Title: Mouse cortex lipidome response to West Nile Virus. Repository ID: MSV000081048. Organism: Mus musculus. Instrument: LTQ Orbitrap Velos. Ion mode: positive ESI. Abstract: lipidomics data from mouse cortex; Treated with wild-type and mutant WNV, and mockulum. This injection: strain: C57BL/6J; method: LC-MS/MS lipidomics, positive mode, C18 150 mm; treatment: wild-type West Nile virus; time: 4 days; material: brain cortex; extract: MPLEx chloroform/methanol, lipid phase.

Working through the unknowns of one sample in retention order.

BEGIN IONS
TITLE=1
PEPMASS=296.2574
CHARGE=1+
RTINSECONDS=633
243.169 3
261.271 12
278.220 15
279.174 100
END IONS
Ion formula C18H34NO2+; adduct and structure open. A better scan would help confirm this. Much of the strong signal is not assigned to this ion.

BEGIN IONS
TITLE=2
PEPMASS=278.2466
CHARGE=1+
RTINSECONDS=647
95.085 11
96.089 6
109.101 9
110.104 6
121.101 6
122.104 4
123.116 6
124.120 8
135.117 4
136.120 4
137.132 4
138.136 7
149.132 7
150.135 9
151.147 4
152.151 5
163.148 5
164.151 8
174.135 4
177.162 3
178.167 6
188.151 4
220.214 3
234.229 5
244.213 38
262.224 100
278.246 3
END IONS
Ion formula C18H32NO+; adduct and structure open. A better scan would help confirm this. Much of the strong signal is not assigned to this ion.

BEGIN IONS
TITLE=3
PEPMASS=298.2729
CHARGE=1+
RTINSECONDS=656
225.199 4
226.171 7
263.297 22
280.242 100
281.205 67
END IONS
Ion formula C18H36NO2+; adduct and structure open. Much of the strong signal is not assigned to this ion.

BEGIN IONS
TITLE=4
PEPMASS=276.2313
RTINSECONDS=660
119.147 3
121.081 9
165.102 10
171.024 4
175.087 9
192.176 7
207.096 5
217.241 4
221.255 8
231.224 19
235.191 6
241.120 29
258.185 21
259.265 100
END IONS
Ion formula C18H30NO+; adduct and structure open. A better scan would help confirm this. Much of the strong signal is not assigned to this ion.

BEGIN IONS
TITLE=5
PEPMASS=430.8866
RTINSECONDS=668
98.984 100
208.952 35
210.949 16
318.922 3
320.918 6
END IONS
Reads as inorganic or metal-containing ion. Confidence 0.80.

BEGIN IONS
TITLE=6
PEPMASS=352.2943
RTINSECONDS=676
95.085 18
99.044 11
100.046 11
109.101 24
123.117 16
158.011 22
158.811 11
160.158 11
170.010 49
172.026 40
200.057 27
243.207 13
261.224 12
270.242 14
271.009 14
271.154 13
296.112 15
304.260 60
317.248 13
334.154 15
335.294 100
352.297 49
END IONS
Best ion formula, uncertain: C20H38N3O2+. A better scan would help confirm this.

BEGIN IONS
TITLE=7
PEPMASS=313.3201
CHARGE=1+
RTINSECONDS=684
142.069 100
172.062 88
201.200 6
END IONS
Ion formula C19H41N2O+; adduct and structure open. A better scan would help confirm this.

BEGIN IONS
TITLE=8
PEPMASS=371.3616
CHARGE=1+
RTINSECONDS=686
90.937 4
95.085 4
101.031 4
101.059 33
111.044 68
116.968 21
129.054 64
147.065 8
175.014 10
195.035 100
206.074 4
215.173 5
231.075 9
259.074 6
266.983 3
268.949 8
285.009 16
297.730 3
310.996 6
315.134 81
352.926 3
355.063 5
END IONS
Small ions: 129.054 C6H9O3+, 111.044 C6H7O2+, 101.059 C5H9O2+.

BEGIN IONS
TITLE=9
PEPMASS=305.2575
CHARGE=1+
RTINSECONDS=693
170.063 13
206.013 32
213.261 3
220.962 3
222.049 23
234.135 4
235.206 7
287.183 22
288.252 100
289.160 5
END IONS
Ion formula C19H33N2O+; adduct and structure open. A better scan would help confirm this.

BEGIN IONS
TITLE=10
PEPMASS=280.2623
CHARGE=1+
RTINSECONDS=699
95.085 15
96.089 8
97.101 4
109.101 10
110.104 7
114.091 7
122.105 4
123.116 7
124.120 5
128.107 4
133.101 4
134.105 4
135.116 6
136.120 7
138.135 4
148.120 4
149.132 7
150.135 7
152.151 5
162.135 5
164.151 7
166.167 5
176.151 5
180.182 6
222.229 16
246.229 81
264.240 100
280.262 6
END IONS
Ion formula C18H34NO+; adduct and structure open. A better scan would help confirm this. Much of the strong signal is not assigned to this ion.

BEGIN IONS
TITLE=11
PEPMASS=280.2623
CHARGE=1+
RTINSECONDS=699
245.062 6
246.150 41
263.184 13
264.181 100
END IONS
Ion formula C18H34NO+; adduct and structure open. A better scan would help confirm this. Much of the strong signal is not assigned to this ion.

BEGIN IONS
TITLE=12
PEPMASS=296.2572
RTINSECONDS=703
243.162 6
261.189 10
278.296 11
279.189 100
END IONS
Best ion formula, uncertain: C18H34NO2+. Another ion of the same compound would help confirm this. Much of the strong signal is not assigned to this ion.

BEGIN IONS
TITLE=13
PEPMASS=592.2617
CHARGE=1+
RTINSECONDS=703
110.021 5 C3H5NNaO2+
120.966 21
207.997 100 C3H8NNaO6P+
385.273 30 C25H37O3+
407.254 12
487.218 5
505.231 17 C25H39NaO7P+ (C3H5NO2 lost)
END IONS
Probably LPS 22:6, C28H44NO9P, as [M+Na]+. Confidence 0.79.

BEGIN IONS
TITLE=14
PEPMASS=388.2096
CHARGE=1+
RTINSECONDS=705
95.874 3
103.849 4
105.033 8 C7H5O+
111.969 4
117.896 5
138.176 4
163.075 100 C10H11O2+
182.191 4
243.212 5
261.303 4
274.164 4
293.912 4
370.851 4
END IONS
Best ion formula, uncertain: C22H30NO5+. Confidence 0.84.

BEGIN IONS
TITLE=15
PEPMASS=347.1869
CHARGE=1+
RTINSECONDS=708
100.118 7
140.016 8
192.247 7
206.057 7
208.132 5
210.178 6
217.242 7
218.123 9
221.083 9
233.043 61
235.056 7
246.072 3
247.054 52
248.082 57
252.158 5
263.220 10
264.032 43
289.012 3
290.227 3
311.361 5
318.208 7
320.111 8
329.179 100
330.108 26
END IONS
Ion formula C20H28ClN2O+; adduct and structure open. A better scan would help confirm this.

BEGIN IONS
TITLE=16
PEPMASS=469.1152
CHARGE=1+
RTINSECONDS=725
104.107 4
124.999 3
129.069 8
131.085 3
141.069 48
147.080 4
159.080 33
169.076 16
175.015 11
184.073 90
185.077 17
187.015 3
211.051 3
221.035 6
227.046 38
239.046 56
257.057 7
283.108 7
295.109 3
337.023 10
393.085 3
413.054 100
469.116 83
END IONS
Precursor loses C4H8 to 413.054. Small ions: 141.069 C11H9+, 129.069 C10H9+.

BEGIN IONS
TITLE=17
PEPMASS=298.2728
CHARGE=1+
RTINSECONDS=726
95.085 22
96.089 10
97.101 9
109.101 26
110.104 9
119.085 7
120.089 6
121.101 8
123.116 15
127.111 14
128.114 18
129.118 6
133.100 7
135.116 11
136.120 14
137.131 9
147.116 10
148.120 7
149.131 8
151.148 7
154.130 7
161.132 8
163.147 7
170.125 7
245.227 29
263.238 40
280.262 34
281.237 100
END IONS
Ion formula C18H36NO2+; adduct and structure open.

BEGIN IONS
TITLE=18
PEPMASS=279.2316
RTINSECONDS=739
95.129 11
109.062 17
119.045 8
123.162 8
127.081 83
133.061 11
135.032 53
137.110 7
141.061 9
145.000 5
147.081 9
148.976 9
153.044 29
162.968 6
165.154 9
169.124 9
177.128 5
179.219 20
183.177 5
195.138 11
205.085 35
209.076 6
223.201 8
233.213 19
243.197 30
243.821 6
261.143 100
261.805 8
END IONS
Ion formula C18H31O2+; adduct and structure open. A better scan would help confirm this. Much of the strong signal is not assigned to this ion.

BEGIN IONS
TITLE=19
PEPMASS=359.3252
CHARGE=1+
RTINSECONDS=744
91.054 31 C7H7+
93.070 15 C7H9+
95.086 17 C7H11+
107.049 15 C7H7O+
109.101 19 C8H13+
111.044 43 C6H7O2+
115.039 30 C5H7O3+
117.069 19 C9H9+
119.085 17 C9H11+
121.101 34 C9H13+
128.143 14 C8H18N+
128.953 60
131.085 27 C10H11+
133.101 27 C10H13+
141.054 20 C7H9O3+
145.101 18 C11H13+
149.024 15
157.048 16
167.069 32
185.132 17 C14H17+ (C6H26N2O3 lost)
187.147 100 C14H19+ (C6H24N2O3 lost)
201.163 46
211.148 20
225.162 26
227.179 22
229.158 93
295.898 13
341.181 57
END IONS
Best ion formula, uncertain: C20H43N2O3+. Another ion of the same compound would help confirm this. Confidence 0.59.
